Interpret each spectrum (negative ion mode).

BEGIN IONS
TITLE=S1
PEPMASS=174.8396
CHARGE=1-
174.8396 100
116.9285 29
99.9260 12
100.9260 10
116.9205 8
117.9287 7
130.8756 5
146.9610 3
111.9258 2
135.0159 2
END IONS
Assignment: Likely inorganic or metal-containing ion. Estimated probability 0.80. It comes off at 406 s. Energy setting: 57.

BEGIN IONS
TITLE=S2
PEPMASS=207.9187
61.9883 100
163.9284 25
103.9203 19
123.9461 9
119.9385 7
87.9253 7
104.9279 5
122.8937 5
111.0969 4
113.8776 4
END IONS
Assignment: Likely inorganic or metal-containing ion. Estimated probability 0.80. It comes off at 316 s. Energy setting: 57.

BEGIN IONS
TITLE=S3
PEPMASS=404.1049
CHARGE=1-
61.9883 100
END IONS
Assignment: Tentative composition C12H22NO14-. Estimated probability 0.58. It comes off at 530 s. Energy setting: 57.

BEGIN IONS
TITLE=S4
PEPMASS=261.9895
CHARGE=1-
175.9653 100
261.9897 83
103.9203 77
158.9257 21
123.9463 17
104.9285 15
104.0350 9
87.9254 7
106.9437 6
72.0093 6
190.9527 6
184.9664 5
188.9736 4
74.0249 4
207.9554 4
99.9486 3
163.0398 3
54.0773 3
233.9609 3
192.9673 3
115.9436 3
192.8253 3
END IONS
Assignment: Likely inorganic or metal-containing ion. Estimated probability 0.80. It comes off at 517 s. Energy setting: 57.

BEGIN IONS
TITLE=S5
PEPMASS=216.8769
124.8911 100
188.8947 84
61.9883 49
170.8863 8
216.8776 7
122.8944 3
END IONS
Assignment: Likely inorganic or metal-containing ion. Estimated probability 0.80. It comes off at 159 s. Energy setting: 57.

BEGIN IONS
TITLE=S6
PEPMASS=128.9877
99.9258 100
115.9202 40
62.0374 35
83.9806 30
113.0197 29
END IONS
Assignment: Likely inorganic or metal-containing ion. Estimated probability 0.65. The spectrum may be mixed. It comes off at 411 s. Energy setting: 57.

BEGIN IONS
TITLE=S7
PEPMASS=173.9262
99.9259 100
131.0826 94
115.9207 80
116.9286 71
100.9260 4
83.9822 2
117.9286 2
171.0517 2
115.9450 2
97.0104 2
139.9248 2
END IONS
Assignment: Likely metal adduct ion. Estimated probability 0.86. It comes off at 529 s. Energy setting: 57.

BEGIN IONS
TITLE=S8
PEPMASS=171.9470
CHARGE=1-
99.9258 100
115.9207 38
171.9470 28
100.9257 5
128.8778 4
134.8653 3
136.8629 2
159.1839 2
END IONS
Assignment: Likely inorganic or metal-containing ion. Estimated probability 0.80. It comes off at 235 s. Energy setting: 57.

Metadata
Study organism: Eggerthella lenta
MS platform: Thermo Q Exactive HF hybrid Orbitrap
This injection: chromatography: HILIC; ACQUITY UPLC BEH Amide (150 x 2.1mm,1.7um); sample: HR_c_TP3i_2; arg group: HR
Project: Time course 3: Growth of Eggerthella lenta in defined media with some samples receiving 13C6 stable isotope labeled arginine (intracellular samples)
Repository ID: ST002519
